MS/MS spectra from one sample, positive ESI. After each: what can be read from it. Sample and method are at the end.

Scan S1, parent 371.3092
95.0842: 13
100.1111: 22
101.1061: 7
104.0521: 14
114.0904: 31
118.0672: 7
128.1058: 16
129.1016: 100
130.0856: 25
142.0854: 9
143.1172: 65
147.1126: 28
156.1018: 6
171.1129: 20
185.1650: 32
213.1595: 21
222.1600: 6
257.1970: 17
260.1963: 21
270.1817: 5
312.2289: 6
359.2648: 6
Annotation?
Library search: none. Formula: undetermined. Fragments with one fitting formula: 101.1061 C5H13N2+, 100.1111 C6H14N+. tR 5.7 min.

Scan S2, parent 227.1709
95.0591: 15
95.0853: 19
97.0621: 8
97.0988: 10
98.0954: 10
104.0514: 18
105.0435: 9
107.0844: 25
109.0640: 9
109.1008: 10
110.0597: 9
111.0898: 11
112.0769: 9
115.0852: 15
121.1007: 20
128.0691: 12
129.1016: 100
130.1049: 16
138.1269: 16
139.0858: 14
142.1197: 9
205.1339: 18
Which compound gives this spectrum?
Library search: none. Formula: undetermined. Fragments with one fitting formula: 97.0988 C7H13+. tR 5.7 min.

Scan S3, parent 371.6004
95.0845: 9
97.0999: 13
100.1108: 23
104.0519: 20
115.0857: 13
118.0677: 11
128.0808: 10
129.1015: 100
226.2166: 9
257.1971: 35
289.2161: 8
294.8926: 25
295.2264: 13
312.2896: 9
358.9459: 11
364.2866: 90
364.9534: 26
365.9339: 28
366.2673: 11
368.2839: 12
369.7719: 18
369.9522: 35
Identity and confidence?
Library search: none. Formula: undetermined. Fragments with one fitting formula: 115.0857 C5H11N2O+, 100.1108 C6H14N+, 97.0999 C7H13+. tR 5.8 min.

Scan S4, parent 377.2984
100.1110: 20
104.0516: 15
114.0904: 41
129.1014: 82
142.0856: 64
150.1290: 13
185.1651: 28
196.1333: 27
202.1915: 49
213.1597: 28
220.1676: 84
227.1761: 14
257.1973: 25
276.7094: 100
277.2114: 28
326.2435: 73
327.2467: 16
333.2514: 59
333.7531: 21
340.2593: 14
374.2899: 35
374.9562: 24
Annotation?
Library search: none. Formula: undetermined. Fragments with one fitting formula: 100.1110 C6H14N+. tR 5.8 min.

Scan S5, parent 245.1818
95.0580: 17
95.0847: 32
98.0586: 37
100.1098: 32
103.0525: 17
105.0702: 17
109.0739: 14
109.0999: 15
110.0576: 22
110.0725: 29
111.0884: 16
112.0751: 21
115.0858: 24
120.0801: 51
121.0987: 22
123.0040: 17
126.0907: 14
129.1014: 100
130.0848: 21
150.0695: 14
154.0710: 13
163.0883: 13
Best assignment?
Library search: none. Candidate ion formulas, none certain: C12H25N2O3+ 0.21. Fragments with one fitting formula: 100.1098 C6H14N+. tR 5.8 min.

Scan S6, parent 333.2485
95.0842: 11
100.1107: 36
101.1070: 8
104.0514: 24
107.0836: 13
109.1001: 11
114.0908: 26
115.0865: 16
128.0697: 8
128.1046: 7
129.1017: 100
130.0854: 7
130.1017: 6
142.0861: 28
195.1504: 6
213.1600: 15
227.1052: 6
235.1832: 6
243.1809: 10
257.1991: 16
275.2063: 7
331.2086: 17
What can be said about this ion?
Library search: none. Formula: undetermined. Fragments with one fitting formula: 115.0865 C5H11N2O+, 101.1070 C5H13N2+, 100.1107 C6H14N+. tR 5.8 min.

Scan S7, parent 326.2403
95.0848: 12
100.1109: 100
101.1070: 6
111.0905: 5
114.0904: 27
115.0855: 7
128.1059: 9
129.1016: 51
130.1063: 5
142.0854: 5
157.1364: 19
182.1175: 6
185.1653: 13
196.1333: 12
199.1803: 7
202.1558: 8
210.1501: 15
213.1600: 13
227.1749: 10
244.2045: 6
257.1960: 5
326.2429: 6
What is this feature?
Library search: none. Candidate ion formulas, none certain: C17H32N3O3+ 0.28. Fragments with one fitting formula: 115.0855 C5H11N2O+, 101.1070 C5H13N2+, 100.1109 C6H14N+. tR 5.8 min.

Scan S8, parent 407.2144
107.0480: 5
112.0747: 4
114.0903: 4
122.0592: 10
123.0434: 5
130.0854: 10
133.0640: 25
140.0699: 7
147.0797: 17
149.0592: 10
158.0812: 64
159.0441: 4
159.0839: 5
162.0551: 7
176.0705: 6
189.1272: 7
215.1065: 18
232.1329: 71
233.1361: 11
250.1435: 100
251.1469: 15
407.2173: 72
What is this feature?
Likely Xenocoumacin 2, CC(C)CC(NC(=O)C(O)C(O)C1CCCN1)C1Cc2cccc(O)c2C(=O)O1 or a close isomer (C21H30N2O6, [M+H]+). Confidence 0.81. tR 5.9 min.
Candidates for C21H30N2O6 [M+H]+, with the chance of each: 0.27 Xenocoumacin 2, CC(C)CC(NC(=O)C(O)C(O)C1CCCN1)C1Cc2cccc(O)c2C(=O)O1; 0.73 not listed
Annotated peaks: 107.0480 = C7H7O+; 112.0747 = C6H10NO+; 114.0903 = C6H12NO+; 122.0592 = C7H8NO+; 123.0434 = C7H7O2+; 130.0854 = C6H12NO2+; 133.0640 = C9H9O+; 140.0699 = C7H10NO2+; 147.0797 = C10H11O+; 149.0592 = C9H9O2+; 158.0812 = C7H12NO3+; 162.0551 = C9H8NO2+; 176.0705 = C10H10NO2+; 189.1272 = C13H17O+; 215.1065 = C14H15O2+; 232.1329 = C14H18NO2+; 250.1435 = C14H20NO3+; 407.2173 = C21H31N2O6+ (precursor)

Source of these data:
Organism or sample type: Photorhabdus or Xenorhabdus
Mass spectrometer: impact
Study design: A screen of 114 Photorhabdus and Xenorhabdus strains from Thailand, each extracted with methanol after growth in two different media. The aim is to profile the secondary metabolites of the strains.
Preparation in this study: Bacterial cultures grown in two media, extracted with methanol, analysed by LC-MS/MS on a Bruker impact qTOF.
Extract: methanol
Method: Bruker impact qTOF LC-MS/MS
Material: bacterial culture extract
Project: PhotoXeno Thai screen
Repository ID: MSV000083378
